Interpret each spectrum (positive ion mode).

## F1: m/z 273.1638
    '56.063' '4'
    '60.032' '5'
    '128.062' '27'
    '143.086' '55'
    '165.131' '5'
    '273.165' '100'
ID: Tentative composition C21H21+. Retention time: 18.4 min.
Peaks:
128.062: C10H8+•
143.086: C11H11+
273.165: C21H21+ precursor

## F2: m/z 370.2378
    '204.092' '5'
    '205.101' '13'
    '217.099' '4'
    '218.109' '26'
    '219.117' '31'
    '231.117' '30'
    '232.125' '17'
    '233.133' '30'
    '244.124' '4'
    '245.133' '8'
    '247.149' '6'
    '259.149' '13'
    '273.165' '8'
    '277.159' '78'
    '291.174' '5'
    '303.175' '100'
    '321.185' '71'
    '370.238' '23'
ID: Ion C23H32NO3+, likely [M+NH4]+ of C23H28O3; structure open. Retention time: 18.3 min.
Peaks:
259.149: C20H19+
273.165: C21H21+ (loss of C2H11NO3)
277.159: C20H21O+ (loss of C3H11NO2)
291.174: C21H23O+ (loss of C2H9NO2)
303.175: C22H23O+ (loss of CH9NO2)
321.185: C22H25O2+ (loss of CH7NO)
370.238: C23H32NO3+ precursor

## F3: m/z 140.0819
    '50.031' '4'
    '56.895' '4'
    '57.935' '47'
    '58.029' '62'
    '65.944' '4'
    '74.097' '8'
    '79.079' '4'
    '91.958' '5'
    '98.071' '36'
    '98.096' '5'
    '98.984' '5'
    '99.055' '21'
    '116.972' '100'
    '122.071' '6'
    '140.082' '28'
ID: Ion formula C6H10N3O+; adduct and structure open. This scan alone may not settle the call. Retention time: 18.8 min.

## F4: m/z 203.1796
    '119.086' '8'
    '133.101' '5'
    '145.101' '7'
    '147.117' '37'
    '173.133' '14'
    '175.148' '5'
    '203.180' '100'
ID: Tentatively 2,6-di-tert-butyl-4-methylphenol, Cc1cc(C(C)(C)C)c(O)c(C(C)(C)C)c1 (C15H24O, [M+H-H2O]+). Retention time: 18.2 min.
Peaks:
119.086: C9H11+ (loss of C6H12)
133.101: C10H13+ (loss of C5H10)
145.101: C11H13+ (loss of C4H10)
147.117: C11H15+ (loss of C4H8)
173.133: C13H17+ (loss of C2H6)
175.148: C13H19+ (loss of C2H4)
203.180: C15H23+ precursor
Chance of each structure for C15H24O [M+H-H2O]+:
2,6-di-tert-butyl-4-methylphenol, Cc1cc(C(C)(C)C)c(O)c(C(C)(C)C)c1, p=0.55
none of these, p=0.45

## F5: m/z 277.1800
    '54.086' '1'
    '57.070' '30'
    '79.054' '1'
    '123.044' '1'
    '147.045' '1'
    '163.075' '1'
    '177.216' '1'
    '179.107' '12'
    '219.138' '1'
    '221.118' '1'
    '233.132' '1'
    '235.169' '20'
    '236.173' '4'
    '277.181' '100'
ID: [M+H]+ of C17H24O3; a weak lead is (2,6-ditert-butyl-4-formylphenyl) acetate, CC(=O)Oc1c(C(C)(C)C)cc(C=O)cc1C(C)(C)C or something close to it. Retention time: 18.4 min.
Peaks:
57.070: C4H9+
179.107: C11H15O2+ (loss of C6H10O)
221.118: C13H17O3+ (loss of C4H8)
235.169: C15H23O2+ (loss of C2H2O)
277.181: C17H25O3+ precursor
Chance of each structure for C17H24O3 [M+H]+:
(2,6-ditert-butyl-4-formylphenyl) acetate, CC(=O)Oc1c(C(C)(C)C)cc(C=O)cc1C(C)(C)C, p=0.21
(2,4-ditert-butyl-6-formylphenyl) acetate, CC(=O)Oc1c(C=O)cc(C(C)(C)C)cc1C(C)(C)C, p=0.05
(3,6-ditert-butyl-2-formylphenyl) acetate, CC(=O)Oc1c(C(C)(C)C)ccc(C(C)(C)C)c1C=O, p=0.03
CC(=O)OC=C1C=C(C(C)(C)C)C(=O)C(C(C)(C)C)=C1, p=0.03
none of these, p=0.68

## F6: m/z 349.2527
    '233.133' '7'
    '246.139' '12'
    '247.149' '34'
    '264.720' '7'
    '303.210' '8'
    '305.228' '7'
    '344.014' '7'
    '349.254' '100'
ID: Tentative composition C25H33O+. Retention time: 18.8 min.
Peaks:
233.133: C18H17+
247.149: C19H19+
349.254: C25H33O+ precursor
Chance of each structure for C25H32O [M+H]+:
CCC1(O)CC(C)(C)c2cc(C(C)=Cc3ccccc3)ccc2C1(C)C, p=0.20
CCOC1CC(C)(C)c2cc(C(C)=Cc3ccccc3)ccc2C1(C)C, p=0.07
CCOC1CC(C)(C)c2ccc(C(C)=Cc3ccccc3)cc2C1(C)C, p=0.07
COCc1ccc(C=C(C)c2ccc3c(c2)C(C)(C)CCC3(C)C)cc1, p=0.04
CCC1(O)CC(C)(C)c2ccc(C(C)=Cc3ccccc3)cc2C1(C)C, p=0.04
none of these, p=0.58

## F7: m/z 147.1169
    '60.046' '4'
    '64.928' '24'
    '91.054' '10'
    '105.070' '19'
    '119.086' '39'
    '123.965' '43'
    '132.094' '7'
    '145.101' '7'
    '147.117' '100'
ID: Ion formula C11H15+; adduct and structure open. Retention time: 18.3 min.
Peaks:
91.054: C7H7+ (loss of C4H8)
105.070: C8H9+ (loss of C3H6)
119.086: C9H11+ (loss of C2H4)
132.094: C10H12+•
147.117: C11H15+ precursor
Chance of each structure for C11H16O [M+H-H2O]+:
p-tert-Butylbenzyl alcohol, CC(C)(C)c1ccc(CO)cc1, p=0.19
2-tert-butyl-4-methylidenecyclohexa-2,5-dien-1-ol, C=C1C=CC(O)C(C(C)(C)C)=C1, p=0.05
none of these, p=0.76

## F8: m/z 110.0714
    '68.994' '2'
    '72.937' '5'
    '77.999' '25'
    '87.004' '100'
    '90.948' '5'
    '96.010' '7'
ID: Tentative composition C5H8N3+. This scan alone may not settle the call. Much of the strong signal is not assigned to this ion. Retention time: 18.7 min.

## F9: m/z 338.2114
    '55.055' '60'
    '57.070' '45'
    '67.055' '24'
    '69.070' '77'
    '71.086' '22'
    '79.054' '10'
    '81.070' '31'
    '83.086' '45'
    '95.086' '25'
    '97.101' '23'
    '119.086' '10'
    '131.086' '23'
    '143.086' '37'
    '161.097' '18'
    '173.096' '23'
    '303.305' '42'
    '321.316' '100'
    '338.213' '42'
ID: Low-mass fragments fit 143.086 C11H11+, 131.086 C10H11+, 119.086 C9H11+, 97.101 C7H13+, 95.086 C7H11+, 83.086 C6H11+, 81.070 C6H9+, 79.054 C6H7+, 71.086 C5H11+, 69.070 C5H9+, 67.055 C5H7+, 57.070 C4H9+, 55.055 C4H7+. No formula scored well. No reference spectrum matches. Retention time: 18.5 min.

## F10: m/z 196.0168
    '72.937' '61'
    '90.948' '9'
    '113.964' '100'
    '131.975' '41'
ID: Likely inorganic or metal-containing ion. Retention time: 18.4 min.

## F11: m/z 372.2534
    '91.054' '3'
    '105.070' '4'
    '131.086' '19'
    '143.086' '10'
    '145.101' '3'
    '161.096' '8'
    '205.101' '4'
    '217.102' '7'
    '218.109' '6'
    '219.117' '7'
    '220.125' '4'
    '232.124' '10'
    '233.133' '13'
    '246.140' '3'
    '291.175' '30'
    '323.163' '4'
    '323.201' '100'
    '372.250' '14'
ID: Ion C23H34NO3+, likely [M+NH4]+ of C23H30O3; structure open. Retention time: 18.6 min.
Peaks:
131.086: C10H11+
143.086: C11H11+
161.096: C11H13O+
291.175: C21H23O+ (loss of C2H11NO2)
323.201: C22H27O2+ (loss of CH7NO)
372.250: C23H34NO3+ precursor

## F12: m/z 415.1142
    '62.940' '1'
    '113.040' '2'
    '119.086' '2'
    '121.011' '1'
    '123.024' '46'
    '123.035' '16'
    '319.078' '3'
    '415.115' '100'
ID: Ion C26H17F2O3+, likely [M+H]+ of C26H16F2O3; structure open. Likely class: Benzene and substituted derivatives. Retention time: 18.8 min.
Peaks:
123.024: C7H4FO+
319.078: C20H12FO3+ (loss of C6H5F)
415.115: C26H17F2O3+ precursor
Chance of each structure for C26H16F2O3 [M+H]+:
O=C(c1ccc(F)cc1)c1ccc(Oc2ccc(C(=O)c3ccc(F)cc3)cc2)cc1, p=0.49
O=C(c1ccc(Oc2ccc(C(=O)c3cccc(F)c3)cc2)cc1)c1cccc(F)c1, p=0.05
none of these, p=0.46

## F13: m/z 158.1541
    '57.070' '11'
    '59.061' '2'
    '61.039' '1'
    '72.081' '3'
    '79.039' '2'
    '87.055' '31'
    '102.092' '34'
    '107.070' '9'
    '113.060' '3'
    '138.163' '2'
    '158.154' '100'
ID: Ion C9H20NO+, likely [M+H]+ of C9H19NO; structure open. Retention time: 19.0 min.
Peaks:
57.070: C4H9+
72.081: C4H10N+ (loss of C5H10O)
102.092: C5H12NO+ (loss of C4H8)
158.154: C9H20NO+ precursor

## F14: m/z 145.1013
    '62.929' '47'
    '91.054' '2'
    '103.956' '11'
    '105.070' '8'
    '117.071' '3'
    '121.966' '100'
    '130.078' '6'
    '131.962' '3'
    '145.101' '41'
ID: Tentative composition C11H13+. May be an in-source fragment. Much of the strong signal is not assigned to this ion. Retention time: 18.6 min.

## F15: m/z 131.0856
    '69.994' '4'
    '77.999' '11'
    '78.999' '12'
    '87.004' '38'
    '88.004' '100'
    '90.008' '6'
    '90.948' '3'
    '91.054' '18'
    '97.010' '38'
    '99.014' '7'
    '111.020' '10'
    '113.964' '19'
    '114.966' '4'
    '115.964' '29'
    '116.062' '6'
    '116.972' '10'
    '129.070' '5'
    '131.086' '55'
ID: Tentative composition C10H11+. Much of the strong signal is not assigned to this ion. Retention time: 18.5 min.

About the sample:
Sample origin: Camellia sinensis
Instrument: Thermo Q-Exactive Focus
Material: dark tea leaves
Title: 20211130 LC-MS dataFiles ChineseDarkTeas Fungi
